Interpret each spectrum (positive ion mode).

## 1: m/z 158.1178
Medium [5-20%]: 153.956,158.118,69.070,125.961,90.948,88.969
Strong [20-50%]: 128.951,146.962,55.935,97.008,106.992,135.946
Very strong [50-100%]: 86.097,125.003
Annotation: Composition C8H16NO2+; not identified further. This scan alone may not settle the call. Some main peaks are unassigned, so the spectrum may be mixed. tR 2.6 min.

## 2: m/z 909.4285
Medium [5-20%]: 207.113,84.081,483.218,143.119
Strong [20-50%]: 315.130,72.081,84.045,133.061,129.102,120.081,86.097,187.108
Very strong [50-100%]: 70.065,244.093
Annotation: By mass alone: 143.119 C7H15N2O+, 129.102 C6H13N2O+, 120.081 C8H10N+, 86.097 C5H12N+, 84.081 C5H10N+, 84.045 C4H6NO+, 72.081 C4H10N+, 70.065 C4H8N+. Often a marker: 120.081 (phenylalanine immonium), 86.097 (leucine or isoleucine immonium), 84.045 (glutamate or glutamine fragment); isomers are possible. tR 2.9 min.

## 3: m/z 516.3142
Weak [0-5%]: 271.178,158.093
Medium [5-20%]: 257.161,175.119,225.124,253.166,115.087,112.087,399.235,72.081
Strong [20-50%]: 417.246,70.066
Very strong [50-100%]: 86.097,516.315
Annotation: Ion C22H42N7O7+, likely [M+H]+ of C22H41N7O7; structure open. (p = 0.84). tR 2.7 min.
Peak assignments: 70.066 = C4H8N+; 72.081 = C4H10N+; 86.097 = C5H12N+; 112.087 = C5H10N3+; 115.087 = C5H11N2O+; 158.093 = C6H12N3O2+; 175.119 = C6H15N4O2+; 225.124 = C11H17N2O3+; 253.166 = C12H21N4O2+; 257.161 = C11H21N4O3+; 271.178 = C12H23N4O3+; 399.235 = C17H31N6O5+; 417.246 = C17H33N6O6+; 516.315 = C22H42N7O7+ precursor

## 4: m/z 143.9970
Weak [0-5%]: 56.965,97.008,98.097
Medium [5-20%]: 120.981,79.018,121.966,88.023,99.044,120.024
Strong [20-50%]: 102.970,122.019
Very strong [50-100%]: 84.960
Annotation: Likely inorganic or metal-containing ion. (p = 0.80). tR 2.5 min.

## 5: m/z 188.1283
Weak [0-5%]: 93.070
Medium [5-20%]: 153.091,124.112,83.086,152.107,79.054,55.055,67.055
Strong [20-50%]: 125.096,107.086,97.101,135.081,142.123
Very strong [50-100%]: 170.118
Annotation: [M+H]+ of C9H17NO3; best candidate, uncertain: 9-amino-9-oxononanoic acid, NC(=O)CCCCCCCC(=O)O. Likely class: Fatty Acyls. (p = 0.53). tR 2.5 min.
Chance of each structure for C9H17NO3 [M+H]+: 9-amino-9-oxononanoic acid, NC(=O)CCCCCCCC(=O)O, p=0.53; 8-amino-7-oxononanoic acid, CC(N)C(=O)CCCCCC(=O)O, p=0.07; 8-amino-2-methyl-8-oxooctanoic acid, CC(CCCCCC(N)=O)C(=O)O, p=0.05; other, p=0.35
Peak assignments: 55.055 = C4H7+; 67.055 = C5H7+; 79.054 = C6H7+; 83.086 = C6H11+; 93.070 = C7H9+; 97.101 = C7H13+; 107.086 = C8H11+; 124.112 = C8H14N+; 125.096 = C8H13O+; 135.081 = C9H11O+; 142.123 = C8H16NO+; 152.107 = C9H14NO+; 153.091 = C9H13O2+; 170.118 = C9H16NO2+

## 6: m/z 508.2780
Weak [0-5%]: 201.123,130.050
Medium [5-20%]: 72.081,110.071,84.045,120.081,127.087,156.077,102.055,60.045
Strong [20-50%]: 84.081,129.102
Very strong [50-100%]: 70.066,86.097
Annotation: Tentative composition C24H38N5O7+. This scan alone may not settle the call. (p = 0.90). tR 2.8 min.
Peak assignments: 60.045 = C2H6NO+; 70.066 = C4H8N+; 72.081 = C4H10N+; 84.045 = C4H6NO+; 84.081 = C5H10N+; 86.097 = C5H12N+; 102.055 = C4H8NO2+; 110.071 = C5H8N3+; 120.081 = C8H10N+; 127.087 = C6H11N2O+; 129.102 = C6H13N2O+; 130.050 = C5H8NO3+; 156.077 = C6H10N3O2+; 201.123 = C9H17N2O3+

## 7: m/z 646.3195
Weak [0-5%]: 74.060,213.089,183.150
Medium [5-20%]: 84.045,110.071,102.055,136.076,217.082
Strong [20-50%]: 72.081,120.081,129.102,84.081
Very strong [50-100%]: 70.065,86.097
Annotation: By mass alone: 136.076 C8H10NO+, 120.081 C8H10N+, 110.071 C5H8N3+, 102.055 C4H8NO2+, 86.097 C5H12N+, 84.081 C5H10N+, 84.045 C4H6NO+, 72.081 C4H10N+, 70.065 C4H8N+. Often a marker: 120.081 (phenylalanine immonium), 110.071 (histidine immonium), 86.097 (leucine or isoleucine immonium); isomers are possible. tR 3.3 min.

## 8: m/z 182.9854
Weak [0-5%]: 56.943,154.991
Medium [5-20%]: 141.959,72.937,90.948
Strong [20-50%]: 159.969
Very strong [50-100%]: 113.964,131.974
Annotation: Likely inorganic or metal-containing ion. (p = 0.80). tR 2.9 min.

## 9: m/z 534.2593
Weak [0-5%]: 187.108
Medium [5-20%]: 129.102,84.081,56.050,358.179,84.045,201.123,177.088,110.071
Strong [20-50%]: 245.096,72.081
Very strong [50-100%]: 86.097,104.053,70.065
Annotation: By mass alone: 129.102 C6H13N2O+, 110.071 C5H8N3+, 86.097 C5H12N+, 84.081 C5H10N+, 84.045 C4H6NO+, 72.081 C4H10N+, 70.065 C4H8N+, 56.050 C3H6N+. Often a marker: 86.097 (leucine or isoleucine immonium), 84.081 (lysine or pipecolate immonium), 70.065 (proline immonium); isomers are possible. Candidate ion formulas, none certain: C22H40N5O8S+ (score 0.11, explains 100%). tR 3.1 min.

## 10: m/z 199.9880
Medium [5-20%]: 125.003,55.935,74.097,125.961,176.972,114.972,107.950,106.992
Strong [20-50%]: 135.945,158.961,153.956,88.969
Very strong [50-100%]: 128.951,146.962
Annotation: Likely inorganic or metal-containing ion. (p = 0.80). tR 2.8 min.

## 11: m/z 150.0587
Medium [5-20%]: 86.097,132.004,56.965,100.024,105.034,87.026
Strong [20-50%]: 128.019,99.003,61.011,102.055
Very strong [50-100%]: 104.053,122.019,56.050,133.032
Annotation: Likely Methionine, CSCCC(N)C(=O)O or a close isomer (C5H11NO2S, [M+H]+). Likely class: Carboxylic acids and derivatives. (p = 0.72). tR 2.6 min.
Chance of each structure for C5H11NO2S [M+H]+: Methionine, CSCCC(N)C(=O)O, p=0.46; other, p=0.54
Peak assignments: 56.050 = C3H6N+; 61.011 = C2H5S+; 86.097 = C5H12N+; 87.026 = C4H7S+; 102.055 = C4H8NO2+; 104.053 = C4H10NS+; 133.032 = C5H9O2S+

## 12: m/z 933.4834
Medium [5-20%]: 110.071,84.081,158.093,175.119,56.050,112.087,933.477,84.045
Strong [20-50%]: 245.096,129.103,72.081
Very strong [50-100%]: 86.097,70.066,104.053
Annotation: By mass alone: 129.103 C6H13N2O+, 112.087 C5H10N3+, 110.071 C5H8N3+, 86.097 C5H12N+, 84.081 C5H10N+, 84.045 C4H6NO+, 72.081 C4H10N+, 70.066 C4H8N+, 56.050 C3H6N+. Often a marker: 110.071 (histidine immonium), 86.097 (leucine or isoleucine immonium), 84.081 (lysine or pipecolate immonium); isomers are possible. tR 3.2 min.

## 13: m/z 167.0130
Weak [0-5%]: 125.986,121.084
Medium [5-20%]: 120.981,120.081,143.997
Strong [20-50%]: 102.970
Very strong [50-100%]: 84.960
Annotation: Likely calcium adduct ion: CaC5H7N2O2+. (p = 0.86). tR 2.8 min.

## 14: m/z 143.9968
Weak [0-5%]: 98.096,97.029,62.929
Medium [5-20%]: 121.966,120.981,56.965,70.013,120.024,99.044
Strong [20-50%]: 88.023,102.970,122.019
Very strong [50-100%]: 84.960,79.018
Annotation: Likely inorganic or metal-containing ion. This scan alone may not settle the call. (p = 0.78). tR 3.0 min.

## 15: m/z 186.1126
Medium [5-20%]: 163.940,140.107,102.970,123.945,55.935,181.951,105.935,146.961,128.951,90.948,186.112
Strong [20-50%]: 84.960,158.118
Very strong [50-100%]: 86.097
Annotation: Composition C9H16NO3+; not identified further. This scan alone may not settle the call. (p = 0.97). tR 2.6 min.
Peak assignments: 86.097 = C5H12N+; 140.107 = C8H14NO+; 158.118 = C8H16NO2+; 186.112 = C9H16NO3+ precursor

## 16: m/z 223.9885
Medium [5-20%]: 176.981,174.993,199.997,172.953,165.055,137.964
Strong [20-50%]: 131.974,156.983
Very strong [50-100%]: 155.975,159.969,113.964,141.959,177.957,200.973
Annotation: Likely inorganic or metal-containing ion. (p = 0.80). tR 3.1 min.

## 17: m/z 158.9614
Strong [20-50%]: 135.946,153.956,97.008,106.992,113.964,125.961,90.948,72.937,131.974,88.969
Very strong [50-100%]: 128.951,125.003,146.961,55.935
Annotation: Likely inorganic or metal-containing ion. (p = 0.80). tR 3.1 min.

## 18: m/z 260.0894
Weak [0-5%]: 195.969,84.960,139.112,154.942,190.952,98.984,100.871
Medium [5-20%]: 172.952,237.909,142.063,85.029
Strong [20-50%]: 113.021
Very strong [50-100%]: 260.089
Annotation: Tentatively N-lactoyl-phenylalanine, CC(O)C(=O)NC(Cc1ccccc1)C(=O)O or a related isomer (C12H15NO4, [M+Na]+). Likely class: Carboxylic acids and derivatives. This scan alone may not settle the call. (p = 0.66). tR 2.9 min.
Chance of each structure for C12H15NO4 [M+Na]+: N-lactoyl-phenylalanine, CC(O)C(=O)NC(Cc1ccccc1)C(=O)O, p=0.41; 2-(ethoxycarbonylamino)-3-phenylpropanoic acid, CCOC(=O)NC(Cc1ccccc1)C(=O)O, p=0.04; 2-[(2-methoxyacetyl)amino]-3-phenylpropanoic acid, COCC(=O)NC(Cc1ccccc1)C(=O)O, p=0.03; 3-hydroxypropionyl phenylalanine, O=C(CCO)NC(Cc1ccccc1)C(=O)O, p=0.03; other, p=0.49
Peak assignments: 85.029 = C4H5O2+; 113.021 = C3H6NaO3+; 139.112 = C9H15O+; 142.063 = C8H9NNa+; 260.089 = C12H15NNaO4+ precursor

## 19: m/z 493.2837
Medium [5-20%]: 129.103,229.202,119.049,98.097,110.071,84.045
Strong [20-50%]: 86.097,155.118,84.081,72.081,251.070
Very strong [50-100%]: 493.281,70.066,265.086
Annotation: Tentative composition C28H37N4O4+. (p = 0.50). tR 2.6 min.
Chance of each structure for C28H36N4O4 [M+H]+: O=C1C2c3cc(ccc3OC2c2ccc(O)cc2)C2CC(O)=NCCCN1CCCCNCCCN2, p=0.21; other, p=0.79
Peak assignments: 70.066 = C4H8N+; 72.081 = C4H10N+; 84.045 = C4H6NO+; 84.081 = C5H10N+; 86.097 = C5H12N+; 98.097 = C6H12N+; 110.071 = C5H8N3+; 119.049 = C8H7O+; 129.103 = C6H13N2O+; 155.118 = C8H15N2O+; 229.202 = C11H25N4O+; 251.070 = C16H11O3+; 265.086 = C17H13O3+; 493.281 = C28H37N4O4+ precursor

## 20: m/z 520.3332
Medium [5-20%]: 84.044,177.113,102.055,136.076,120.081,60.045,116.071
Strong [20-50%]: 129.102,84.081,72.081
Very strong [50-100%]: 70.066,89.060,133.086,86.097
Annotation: Tentative composition C22H50NO12+. Likely class: Organooxygen compounds. (p = 0.81). tR 2.9 min.
Peak assignments: 89.060 = C4H9O2+; 133.086 = C6H13O3+; 177.113 = C8H17O4+

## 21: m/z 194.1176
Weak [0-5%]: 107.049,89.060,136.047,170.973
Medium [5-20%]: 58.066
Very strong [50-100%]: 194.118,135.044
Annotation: [M]+ of C11H16NO2; best candidate, uncertain: (4-carboxyphenyl)methyl-trimethylazanium, C[N+](C)(C)Cc1ccc(C(=O)O)cc1. (p = 0.58). tR 3.1 min.
Chance of each structure for C11H16NO2 [M]+: (4-carboxyphenyl)methyl-trimethylazanium, C[N+](C)(C)Cc1ccc(C(=O)O)cc1, p=0.58; (3-carboxyphenyl)methyl-trimethylazanium, C[N+](C)(C)Cc1cccc(C(=O)O)c1, p=0.06; other, p=0.36
Peak assignments: 58.066 = C3H8N+; 107.049 = C7H7O+; 135.044 = C8H7O2+; 194.118 = C11H16NO2+ precursor

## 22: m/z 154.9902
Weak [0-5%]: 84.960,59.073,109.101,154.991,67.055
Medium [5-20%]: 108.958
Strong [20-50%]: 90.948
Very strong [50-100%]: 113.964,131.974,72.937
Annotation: Likely inorganic or metal-containing ion. (p = 0.80). tR 3.2 min.

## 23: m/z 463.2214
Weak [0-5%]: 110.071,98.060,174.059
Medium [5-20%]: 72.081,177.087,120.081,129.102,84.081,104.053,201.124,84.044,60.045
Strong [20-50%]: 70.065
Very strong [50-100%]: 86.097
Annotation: By mass alone: 129.102 C6H13N2O+, 120.081 C8H10N+, 86.097 C5H12N+, 84.081 C5H10N+, 84.044 C4H6NO+, 72.081 C4H10N+, 70.065 C4H8N+, 60.045 C2H6NO+. Often a marker: 86.097 (leucine or isoleucine immonium), 70.065 (proline immonium); isomers are possible. Candidate ion formulas, none certain: C19H35N4O7S+ (score 0.09, explains 95%). tR 3.0 min.

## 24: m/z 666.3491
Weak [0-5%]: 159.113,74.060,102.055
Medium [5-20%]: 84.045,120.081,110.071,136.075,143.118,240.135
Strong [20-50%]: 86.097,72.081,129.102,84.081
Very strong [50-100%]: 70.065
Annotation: Tentative composition C27H52N7O10S+. Another ion of the same compound would help confirm this. (p = 0.62). tR 2.9 min.
Peak assignments: 70.065 = C4H8N+; 72.081 = C4H10N+; 74.060 = C3H8NO+; 84.045 = C4H6NO+; 84.081 = C5H10N+; 86.097 = C5H12N+; 102.055 = C4H8NO2+; 110.071 = C5H8N3+; 120.081 = C8H10N+; 129.102 = C6H13N2O+; 136.075 = C8H10NO+; 143.118 = C7H15N2O+; 159.113 = C7H15N2O2+; 240.135 = C11H18N3O3+

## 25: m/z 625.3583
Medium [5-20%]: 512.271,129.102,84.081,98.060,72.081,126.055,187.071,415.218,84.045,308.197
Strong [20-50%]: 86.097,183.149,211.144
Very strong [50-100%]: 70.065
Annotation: Ion C29H49N6O9+, likely [M+H]+ of C29H48N6O9; structure open. Likely class: Polypeptides. (p = 0.89). tR 2.8 min.
Peak assignments: 70.065 = C4H8N+; 72.081 = C4H10N+; 84.045 = C4H6NO+; 84.081 = C5H10N+; 86.097 = C5H12N+; 98.060 = C5H8NO+; 126.055 = C6H8NO2+; 129.102 = C6H13N2O+; 183.149 = C10H19N2O+; 187.071 = C7H11N2O4+; 211.144 = C11H19N2O2+; 308.197 = C16H26N3O3+; 415.218 = C18H31N4O7+; 512.271 = C23H38N5O8+

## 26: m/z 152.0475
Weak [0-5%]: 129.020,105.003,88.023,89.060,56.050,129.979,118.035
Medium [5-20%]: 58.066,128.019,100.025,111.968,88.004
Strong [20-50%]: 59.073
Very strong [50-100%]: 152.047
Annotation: Tentative composition C6H11KNO+. Another ion of the same compound would help confirm this. (p = 0.82). tR 2.5 min.
Peak assignments: 56.050 = C3H6N+; 58.066 = C3H8N+; 152.047 = C6H11KNO+ precursor

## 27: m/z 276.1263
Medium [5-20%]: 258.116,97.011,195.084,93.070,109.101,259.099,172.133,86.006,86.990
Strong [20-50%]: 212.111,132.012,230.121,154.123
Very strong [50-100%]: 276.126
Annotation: [M+H]+ of C12H21NO4S; best candidate, uncertain: 2-(7-carboxyheptyl)-1,3-thiazolidine-4-carboxylic acid, O=C(O)CCCCCCCC1NC(C(=O)O)CS1. Likely class: Carboxylic acids and derivatives. (p = 0.68). tR 2.8 min.
Chance of each structure for C12H21NO4S [M+H]+: 2-(7-carboxyheptyl)-1,3-thiazolidine-4-carboxylic acid, O=C(O)CCCCCCCC1NC(C(=O)O)CS1, p=0.68; other, p=0.32
Peak assignments: 86.006 = C3H4NS+; 86.990 = C3H3OS+; 93.070 = C7H9+; 97.011 = C5H5S+; 109.101 = C8H13+; 132.012 = C4H6NO2S+; 154.123 = C9H16NO+; 172.133 = C9H18NO2+; 195.084 = C11H15OS+; 212.111 = C11H18NOS+; 230.121 = C11H20NO2S+; 258.116 = C12H20NO3S+; 259.099 = C12H19O4S+; 276.126 = C12H22NO4S+ precursor

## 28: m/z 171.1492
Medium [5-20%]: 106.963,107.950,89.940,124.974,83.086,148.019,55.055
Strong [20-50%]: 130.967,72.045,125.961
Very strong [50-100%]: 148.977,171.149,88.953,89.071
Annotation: Tentative composition C9H19N2O+. Some main peaks are unassigned, so the spectrum may be mixed. tR 3.1 min.

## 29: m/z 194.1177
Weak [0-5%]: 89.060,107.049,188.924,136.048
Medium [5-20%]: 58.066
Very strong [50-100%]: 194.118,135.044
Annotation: [M]+ of C11H16NO2; best candidate, uncertain: (4-carboxyphenyl)methyl-trimethylazanium, C[N+](C)(C)Cc1ccc(C(=O)O)cc1. (p = 0.58). tR 2.6 min.
Chance of each structure for C11H16NO2 [M]+: (4-carboxyphenyl)methyl-trimethylazanium, C[N+](C)(C)Cc1ccc(C(=O)O)cc1, p=0.58; (3-carboxyphenyl)methyl-trimethylazanium, C[N+](C)(C)Cc1cccc(C(=O)O)c1, p=0.06; other, p=0.36
Peak assignments: 58.066 = C3H8N+; 107.049 = C7H7O+; 135.044 = C8H7O2+; 194.118 = C11H16NO2+ precursor
